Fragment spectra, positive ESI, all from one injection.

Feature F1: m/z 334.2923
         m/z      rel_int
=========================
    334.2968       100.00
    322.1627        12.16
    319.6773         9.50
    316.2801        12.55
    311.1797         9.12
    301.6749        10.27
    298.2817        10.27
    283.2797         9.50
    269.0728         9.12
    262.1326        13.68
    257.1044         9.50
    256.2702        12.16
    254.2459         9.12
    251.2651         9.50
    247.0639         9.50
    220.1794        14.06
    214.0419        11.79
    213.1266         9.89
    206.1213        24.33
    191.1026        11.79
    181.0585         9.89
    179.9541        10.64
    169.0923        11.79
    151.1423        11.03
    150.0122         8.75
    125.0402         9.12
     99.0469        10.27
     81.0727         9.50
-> Best ion formula, uncertain: C18H40NO4+. A better scan would help confirm this. Retention 6.0 min.

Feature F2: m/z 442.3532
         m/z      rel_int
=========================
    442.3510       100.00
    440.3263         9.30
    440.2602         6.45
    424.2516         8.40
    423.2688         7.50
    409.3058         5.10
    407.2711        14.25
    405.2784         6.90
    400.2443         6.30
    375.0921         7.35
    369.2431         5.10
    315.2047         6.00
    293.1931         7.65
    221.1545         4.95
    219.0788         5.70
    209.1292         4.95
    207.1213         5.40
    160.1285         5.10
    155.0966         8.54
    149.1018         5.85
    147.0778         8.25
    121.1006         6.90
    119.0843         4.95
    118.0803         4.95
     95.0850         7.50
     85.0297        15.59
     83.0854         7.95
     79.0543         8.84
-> Best ion formula, uncertain: C25H48NO5+. A better scan would help confirm this. Retention 6.1 min.

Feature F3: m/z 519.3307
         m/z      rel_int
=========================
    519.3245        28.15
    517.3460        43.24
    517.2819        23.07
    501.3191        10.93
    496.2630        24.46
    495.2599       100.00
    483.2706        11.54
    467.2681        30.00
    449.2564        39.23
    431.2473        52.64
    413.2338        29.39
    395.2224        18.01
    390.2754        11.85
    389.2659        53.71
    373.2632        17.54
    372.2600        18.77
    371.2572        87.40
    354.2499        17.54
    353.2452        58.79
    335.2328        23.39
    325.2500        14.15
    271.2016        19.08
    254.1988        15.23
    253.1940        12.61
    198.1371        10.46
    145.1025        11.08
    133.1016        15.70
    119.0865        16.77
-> Best ion formula, uncertain: C30H47O7+. A better scan would help confirm this. Some main peaks are unassigned, so the spectrum may be mixed. Retention 6.1 min.

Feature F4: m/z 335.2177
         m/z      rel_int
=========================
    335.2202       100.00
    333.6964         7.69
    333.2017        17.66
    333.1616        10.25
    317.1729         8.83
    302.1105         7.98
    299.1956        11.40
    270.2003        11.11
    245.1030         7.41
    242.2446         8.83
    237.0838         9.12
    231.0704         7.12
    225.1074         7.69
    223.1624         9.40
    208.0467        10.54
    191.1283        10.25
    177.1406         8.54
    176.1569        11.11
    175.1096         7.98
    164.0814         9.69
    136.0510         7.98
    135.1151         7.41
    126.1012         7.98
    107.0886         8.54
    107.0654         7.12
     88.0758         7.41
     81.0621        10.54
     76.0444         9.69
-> Best ion formula, uncertain: C18H32NaO4+. Retention 6.1 min.

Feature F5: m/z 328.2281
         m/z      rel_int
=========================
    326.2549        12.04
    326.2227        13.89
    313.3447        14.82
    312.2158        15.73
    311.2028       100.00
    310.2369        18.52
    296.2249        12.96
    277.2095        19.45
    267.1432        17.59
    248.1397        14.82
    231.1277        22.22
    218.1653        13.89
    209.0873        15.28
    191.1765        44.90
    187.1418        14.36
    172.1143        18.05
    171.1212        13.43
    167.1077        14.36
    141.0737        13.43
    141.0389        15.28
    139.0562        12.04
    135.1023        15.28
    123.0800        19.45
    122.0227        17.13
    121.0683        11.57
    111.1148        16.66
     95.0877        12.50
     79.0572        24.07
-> Neutral losses: NH3 to 311.2028. Retention 6.1 min.

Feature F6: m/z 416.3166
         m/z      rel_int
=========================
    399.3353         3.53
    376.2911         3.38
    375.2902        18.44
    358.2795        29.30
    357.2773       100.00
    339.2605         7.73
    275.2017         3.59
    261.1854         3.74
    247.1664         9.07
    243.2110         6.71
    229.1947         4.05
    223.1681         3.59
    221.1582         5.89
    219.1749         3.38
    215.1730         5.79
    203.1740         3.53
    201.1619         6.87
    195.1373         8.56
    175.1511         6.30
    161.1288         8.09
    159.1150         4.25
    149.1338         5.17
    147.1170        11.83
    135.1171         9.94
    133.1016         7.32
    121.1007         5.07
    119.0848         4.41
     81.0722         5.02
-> Best ion formula, uncertain: C26H42NO3+. A better scan would help confirm this. Retention 6.1 min.
Peaks:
  119.0848: C9H11+
  121.1007: C9H13+
  133.1016: C10H13+
  135.1171: C10H15+
  147.1170: C11H15+
  195.1373: C12H19O2+
  201.1619: C15H21+
  229.1947: C17H25+
  243.2110: C18H27+
  357.2773: C24H37O2+ loss of C2H5NO
  375.2902: C24H39O3+ loss of C2H3N

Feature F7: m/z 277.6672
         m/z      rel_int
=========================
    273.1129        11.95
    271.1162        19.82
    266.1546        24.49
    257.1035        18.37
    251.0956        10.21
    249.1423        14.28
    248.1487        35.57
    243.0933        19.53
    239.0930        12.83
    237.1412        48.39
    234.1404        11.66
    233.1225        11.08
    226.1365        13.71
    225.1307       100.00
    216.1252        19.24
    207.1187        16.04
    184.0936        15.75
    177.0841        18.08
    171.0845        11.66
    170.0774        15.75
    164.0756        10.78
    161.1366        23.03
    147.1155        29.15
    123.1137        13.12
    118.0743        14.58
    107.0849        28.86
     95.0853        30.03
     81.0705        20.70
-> No confident match or formula. Retention 6.1 min.

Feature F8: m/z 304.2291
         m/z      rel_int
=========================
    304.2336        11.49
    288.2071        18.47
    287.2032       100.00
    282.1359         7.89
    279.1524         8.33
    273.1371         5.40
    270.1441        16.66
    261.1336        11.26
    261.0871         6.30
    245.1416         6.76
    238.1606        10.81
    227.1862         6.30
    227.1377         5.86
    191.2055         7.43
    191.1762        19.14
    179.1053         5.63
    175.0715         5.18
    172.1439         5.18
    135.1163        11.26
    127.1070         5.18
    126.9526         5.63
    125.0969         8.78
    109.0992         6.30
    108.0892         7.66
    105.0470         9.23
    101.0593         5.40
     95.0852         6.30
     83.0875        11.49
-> Neutral losses: NH3 to 287.2032. Small ions: 125.0969 C8H13O+, 95.0852 C7H11+. Formula candidates: C16H34NO2S+ (36% of fragment height). Retention 6.2 min.

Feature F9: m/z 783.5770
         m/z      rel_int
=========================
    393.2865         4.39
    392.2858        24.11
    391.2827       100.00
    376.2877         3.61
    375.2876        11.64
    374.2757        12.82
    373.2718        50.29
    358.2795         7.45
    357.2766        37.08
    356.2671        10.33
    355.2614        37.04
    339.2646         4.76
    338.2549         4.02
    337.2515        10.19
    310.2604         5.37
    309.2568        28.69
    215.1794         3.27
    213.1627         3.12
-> Best ion formula, uncertain: C48H79O8+. A better scan would help confirm this. Retention 6.2 min.
Possible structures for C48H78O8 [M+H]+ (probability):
  CC(CCC(=O)O)C1CCC2C3C(O)CC4CC(OC(=O)CCC(C)C5CCC6C7C(O)CC8CC(O)CCC8(C)C7CC(O)C56C)CCC4(C)C3CCC12C, p=24%
  CC(CCC(=O)OC1CCC2(C)C(C1)CC(O)C1C2CC(O)C2(C)C(C(C)CCC(=O)O)CCC12)C1CCC2C3CCC4CC(O)CCC4(C)C3CC(O)C12C, p=6%
  CC(CCC(=O)OC1CCC2(C)C(C1)CC(O)C1C2CC(O)C2(C)C(C(C)CCC(=O)O)CCC12)C1CCC2C3C(O)CC4CC(O)CCC4(C)C3CCC12C, p=5%
  other, p=65%
Peaks:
  309.2568: C23H33+
  337.2515: C24H33O+
  355.2614: C24H35O2+
  357.2766: C24H37O2+
  373.2718: C24H37O3+
  375.2876: C24H39O3+
  391.2827: C24H39O4+

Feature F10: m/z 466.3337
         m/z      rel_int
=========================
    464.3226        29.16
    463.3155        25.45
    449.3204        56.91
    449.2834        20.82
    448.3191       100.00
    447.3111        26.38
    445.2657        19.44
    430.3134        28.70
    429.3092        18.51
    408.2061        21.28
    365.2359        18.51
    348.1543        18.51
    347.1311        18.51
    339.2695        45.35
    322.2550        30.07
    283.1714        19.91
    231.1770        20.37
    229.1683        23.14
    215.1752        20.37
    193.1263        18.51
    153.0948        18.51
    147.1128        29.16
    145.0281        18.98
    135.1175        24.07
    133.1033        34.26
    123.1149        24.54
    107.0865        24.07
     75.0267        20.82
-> Neutral losses: 2 H2O to 430.3134. Small ions: 135.1175 C10H15+. Retention 6.2 min.

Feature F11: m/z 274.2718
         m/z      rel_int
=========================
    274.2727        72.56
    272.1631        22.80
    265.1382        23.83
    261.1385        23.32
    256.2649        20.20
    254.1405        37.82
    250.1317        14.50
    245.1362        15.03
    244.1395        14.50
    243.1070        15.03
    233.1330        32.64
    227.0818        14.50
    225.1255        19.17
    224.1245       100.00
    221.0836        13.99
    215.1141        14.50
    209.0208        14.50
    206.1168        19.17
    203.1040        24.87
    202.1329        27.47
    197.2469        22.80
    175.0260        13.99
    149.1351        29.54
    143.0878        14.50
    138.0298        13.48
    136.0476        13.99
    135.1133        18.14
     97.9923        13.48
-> Best ion formula, uncertain: C16H36NO2+. A better scan would help confirm this. Some main peaks are unassigned, so the spectrum may be mixed. Retention 6.3 min.

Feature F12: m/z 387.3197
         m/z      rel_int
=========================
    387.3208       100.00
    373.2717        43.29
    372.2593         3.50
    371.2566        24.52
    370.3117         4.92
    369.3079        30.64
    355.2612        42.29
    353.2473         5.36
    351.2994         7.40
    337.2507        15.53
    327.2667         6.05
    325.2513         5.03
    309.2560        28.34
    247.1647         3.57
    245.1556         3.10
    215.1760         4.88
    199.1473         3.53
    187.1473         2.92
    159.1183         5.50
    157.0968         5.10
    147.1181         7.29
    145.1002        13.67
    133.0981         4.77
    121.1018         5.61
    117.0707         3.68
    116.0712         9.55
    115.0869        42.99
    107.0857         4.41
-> Best ion formula, uncertain: C21H43N2O4+. Retention 6.3 min.

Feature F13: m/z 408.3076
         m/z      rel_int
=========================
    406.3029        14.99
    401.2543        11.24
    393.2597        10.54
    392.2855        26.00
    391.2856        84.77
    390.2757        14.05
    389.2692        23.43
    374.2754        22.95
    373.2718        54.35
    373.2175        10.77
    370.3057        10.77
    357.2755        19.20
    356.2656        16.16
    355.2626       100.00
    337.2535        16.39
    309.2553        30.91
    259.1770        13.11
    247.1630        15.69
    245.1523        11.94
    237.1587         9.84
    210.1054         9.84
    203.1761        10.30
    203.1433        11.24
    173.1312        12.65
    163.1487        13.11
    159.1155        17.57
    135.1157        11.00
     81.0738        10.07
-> Ion C24H42NO4+, likely [M+NH4]+ of C24H38O4; structure open. Retention 6.3 min.
Possible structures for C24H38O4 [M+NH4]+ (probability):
  3a,7k-chenodeoxy-cholic-acid, CC(CCC(=O)O)C1CCC2C3C(=O)CC4CC(O)CCC4(C)C3CCC12C, p=10%
  7beta-Hydroxy-12-oxo-5beta-cholan-24-oic Acid, CC(CCC(=O)O)C1CCC2C3C(O)CC4CCCCC4(C)C3CC(=O)C12C, p=6%
  12-Ketolithocholic acid, CC(CCC(=O)O)C1CCC2C3CCC4CC(O)CCC4(C)C3CC(=O)C12C, p=5%
  CC(CCC(=O)O)C1CCC2C3CC(=O)C4CC(O)CCC4(C)C3CCC12C, p=4%
  3beta-Hydroxy-11-oxo-5beta-cholan-24-oic Acid, CC(CCC(=O)O)C1CCC2C3CCC4CC(O)CCC4(C)C3C(=O)CC12C, p=3%
  other, p=72%
Peaks:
  135.1157: C10H15+
  159.1155: C12H15+
  163.1487: C12H19+
  173.1312: C13H17+
  203.1433: C14H19O+
  309.2553: C23H33+ loss of CH9NO4
  337.2535: C24H33O+ loss of H9NO3
  355.2626: C24H35O2+ loss of 2 H2O + NH3
  373.2718: C24H37O3+ loss of H2O + NH3
  390.2757: C24H38O4+•
  391.2856: C24H39O4+ loss of NH3

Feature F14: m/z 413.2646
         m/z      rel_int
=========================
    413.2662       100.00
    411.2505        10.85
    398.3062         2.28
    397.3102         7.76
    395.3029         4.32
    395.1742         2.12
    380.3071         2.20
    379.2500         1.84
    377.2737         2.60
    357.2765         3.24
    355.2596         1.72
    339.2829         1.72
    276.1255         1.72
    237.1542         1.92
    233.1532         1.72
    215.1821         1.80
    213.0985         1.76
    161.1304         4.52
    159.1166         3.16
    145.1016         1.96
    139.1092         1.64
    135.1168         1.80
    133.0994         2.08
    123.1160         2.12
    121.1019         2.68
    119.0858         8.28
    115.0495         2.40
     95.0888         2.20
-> Best ion formula, uncertain: C24H38NaO4+. Retention 6.3 min.

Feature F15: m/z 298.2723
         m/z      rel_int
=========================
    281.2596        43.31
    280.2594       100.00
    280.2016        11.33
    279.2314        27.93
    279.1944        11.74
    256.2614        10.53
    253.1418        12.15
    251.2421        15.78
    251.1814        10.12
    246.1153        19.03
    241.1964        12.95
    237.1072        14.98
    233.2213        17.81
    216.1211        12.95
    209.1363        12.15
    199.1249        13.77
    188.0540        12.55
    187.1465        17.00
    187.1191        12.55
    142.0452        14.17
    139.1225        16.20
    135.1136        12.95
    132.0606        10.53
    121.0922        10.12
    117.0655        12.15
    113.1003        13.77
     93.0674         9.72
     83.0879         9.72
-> Ion formula C18H36NO2+; adduct and structure open. Some main peaks are unassigned, so the spectrum may be mixed. Retention 6.3 min.

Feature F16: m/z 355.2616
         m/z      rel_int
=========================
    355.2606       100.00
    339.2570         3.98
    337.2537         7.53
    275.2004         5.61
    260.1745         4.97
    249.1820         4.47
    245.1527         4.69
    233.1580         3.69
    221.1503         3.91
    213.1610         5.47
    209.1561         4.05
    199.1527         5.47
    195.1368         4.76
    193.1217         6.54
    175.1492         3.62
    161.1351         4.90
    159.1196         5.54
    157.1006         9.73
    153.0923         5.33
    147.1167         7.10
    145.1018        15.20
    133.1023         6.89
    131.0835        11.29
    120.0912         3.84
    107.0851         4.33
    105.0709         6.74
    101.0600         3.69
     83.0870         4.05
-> Ion formula C24H35O2+; adduct and structure open. Retention 6.4 min.

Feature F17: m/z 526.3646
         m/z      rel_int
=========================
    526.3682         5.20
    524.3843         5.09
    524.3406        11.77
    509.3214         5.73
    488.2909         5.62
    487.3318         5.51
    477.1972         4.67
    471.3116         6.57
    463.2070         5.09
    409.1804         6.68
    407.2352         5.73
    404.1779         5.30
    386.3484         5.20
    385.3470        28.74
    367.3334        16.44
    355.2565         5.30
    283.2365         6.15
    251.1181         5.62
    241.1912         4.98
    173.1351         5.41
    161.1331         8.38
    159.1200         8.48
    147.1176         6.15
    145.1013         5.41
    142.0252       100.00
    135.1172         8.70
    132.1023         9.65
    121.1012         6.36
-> Neutral losses: C2H8NO4P to 385.3470. Small ions: 161.1331 C12H17+, 145.1013 C11H13+, 135.1172 C10H15+, 132.1023 C6H14NO2+, 121.1012 C9H13+. Retention 6.4 min.

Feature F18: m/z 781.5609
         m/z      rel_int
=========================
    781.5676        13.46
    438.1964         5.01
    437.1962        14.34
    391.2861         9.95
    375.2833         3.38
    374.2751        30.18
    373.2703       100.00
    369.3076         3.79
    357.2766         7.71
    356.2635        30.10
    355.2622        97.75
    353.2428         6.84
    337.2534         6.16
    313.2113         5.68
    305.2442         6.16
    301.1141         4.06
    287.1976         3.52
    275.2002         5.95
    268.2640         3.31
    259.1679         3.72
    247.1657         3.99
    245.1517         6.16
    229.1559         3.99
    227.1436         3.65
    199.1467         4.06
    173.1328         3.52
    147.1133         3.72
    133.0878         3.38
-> Ion formula C48H77O8+; adduct and structure open. A better scan would help confirm this. Retention 6.4 min.
Peaks:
  199.1467: C15H19+
  245.1517: C16H21O2+
  275.2002: C18H27O2+
  337.2534: C24H33O+
  355.2622: C24H35O2+
  357.2766: C24H37O2+
  373.2703: C24H37O3+
  781.5676: C48H77O8+ precursor

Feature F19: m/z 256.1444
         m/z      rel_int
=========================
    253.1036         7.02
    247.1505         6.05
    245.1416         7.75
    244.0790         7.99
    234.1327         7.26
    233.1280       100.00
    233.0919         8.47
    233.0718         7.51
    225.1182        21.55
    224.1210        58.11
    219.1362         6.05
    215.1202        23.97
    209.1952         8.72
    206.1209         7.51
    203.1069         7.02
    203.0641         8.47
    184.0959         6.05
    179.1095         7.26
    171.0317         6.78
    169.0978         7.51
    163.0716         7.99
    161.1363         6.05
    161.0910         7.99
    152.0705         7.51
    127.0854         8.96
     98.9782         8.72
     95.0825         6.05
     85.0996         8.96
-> Not annotated. Retention 6.4 min.

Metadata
Sample origin: Mus musculus
Instrument: maXis
Preparation in this study: Feces extracted with ethanol-water (9:1), sulfadimethoxine internal standard; reverse-phase C18 LC-MS, ESI positive, maXis Impact HD.
Antibiotics: none
Time: 5 months
Material: feces
Method: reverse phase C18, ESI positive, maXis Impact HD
Strain: FVB
Health: FVB, NASH driven HCC, no IgA
Genotype: Iga knockout
Extract: ethanol-water (9:1)
Treatment: high-fat diet
Study: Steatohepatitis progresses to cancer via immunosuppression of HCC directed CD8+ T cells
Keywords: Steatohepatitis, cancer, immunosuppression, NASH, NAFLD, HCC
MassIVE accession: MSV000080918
